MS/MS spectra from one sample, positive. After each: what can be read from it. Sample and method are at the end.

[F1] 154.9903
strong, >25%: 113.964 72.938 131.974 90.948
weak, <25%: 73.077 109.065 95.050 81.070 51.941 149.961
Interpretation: Likely inorganic or metal-containing ion. Elutes at 122 s.

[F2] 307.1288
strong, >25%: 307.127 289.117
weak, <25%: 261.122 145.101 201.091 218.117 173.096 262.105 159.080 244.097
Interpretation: Fragments with one fitting formula: 145.101 C11H13+. Elutes at 122 s.

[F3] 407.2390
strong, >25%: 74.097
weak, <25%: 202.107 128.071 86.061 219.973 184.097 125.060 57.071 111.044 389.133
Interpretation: Ion formula probably C18H35N2O8+. Another ion of the same compound would help confirm this. Elutes at 122 s.
Fragment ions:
- 57.071: C4H9+
- 74.097: C4H12N+
- 86.061: C4H8NO+
- 111.044: C6H7O2+
- 125.060: C7H9O2+
- 128.071: C6H10NO2+
- 184.097: C9H14NO3+
- 202.107: C9H16NO4+

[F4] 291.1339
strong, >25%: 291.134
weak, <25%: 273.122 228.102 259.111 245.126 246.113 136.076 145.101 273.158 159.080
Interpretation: Ion formula probably C15H19N2O4+. Elutes at 121 s.
Fragment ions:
- 136.076: C8H10NO+
- 145.101: C11H13+
- 159.080: C11H11O+
- 228.102: C14H14NO2+ (CH5NO2 lost)
- 246.113: C14H16NO3+ (CH3NO lost)
- 291.134: C15H19N2O4+ precursor

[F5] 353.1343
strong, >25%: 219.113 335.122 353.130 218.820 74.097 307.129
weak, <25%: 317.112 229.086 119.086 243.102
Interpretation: Ion formula probably C16H21N2O7+. A better scan would help confirm this. Elutes at 121 s.
Fragment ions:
- 74.097: C4H12N+
- 119.086: C9H11+
- 219.113: C12H15N2O2+
- 229.086: C14H13O3+
- 243.102: C15H15O3+
- 307.129: C15H19N2O5+ (CH2O2 lost)

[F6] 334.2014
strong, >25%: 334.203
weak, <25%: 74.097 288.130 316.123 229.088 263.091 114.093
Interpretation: Ion formula probably C19H28NO4+. Elutes at 119 s.
Fragment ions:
- 74.097: C4H12N+
- 114.093: C6H12NO+
- 334.203: C19H28NO4+ precursor

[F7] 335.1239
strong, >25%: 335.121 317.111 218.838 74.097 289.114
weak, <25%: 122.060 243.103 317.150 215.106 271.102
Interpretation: Fragments with one fitting formula: 122.060 C7H8NO+. Elutes at 123 s.

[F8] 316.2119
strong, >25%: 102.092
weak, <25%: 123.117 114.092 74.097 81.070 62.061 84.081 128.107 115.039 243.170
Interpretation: Likely formula C16H29NO5 ([M+H]+, ion C16H30NO5+). Elutes at 124 s.
Fragment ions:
- 62.061: C2H8NO+
- 74.097: C4H12N+
- 81.070: C6H9+
- 84.081: C5H10N+
- 102.092: C5H12NO+
- 114.092: C6H12NO+
- 123.117: C9H15+
Candidates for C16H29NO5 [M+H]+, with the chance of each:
- COC(=O)CCC(=O)OCCN1C(C)(C)CC(O)CC1(C)C: 0.11
- CC1(C)CC(OC(=O)CCCC(=O)O)CC(C)(C)N1CCO (in silico): 0.03
- COC(=O)CCC(=O)OC1CC(C)(C)N(CCO)C(C)(C)C1 (in silico): 0.03
- something else: 0.83

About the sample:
Source given for the study: environmental samples
Mass spectrometer: Q Exactive
Setting: shipboard incubation experiment
Method: LC-MS/MS positive mode, Q Exactive
Material: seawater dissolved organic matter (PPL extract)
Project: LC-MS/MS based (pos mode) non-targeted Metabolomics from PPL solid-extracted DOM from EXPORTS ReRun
Tags: dom, EXPORTS, Marine Metabolomics
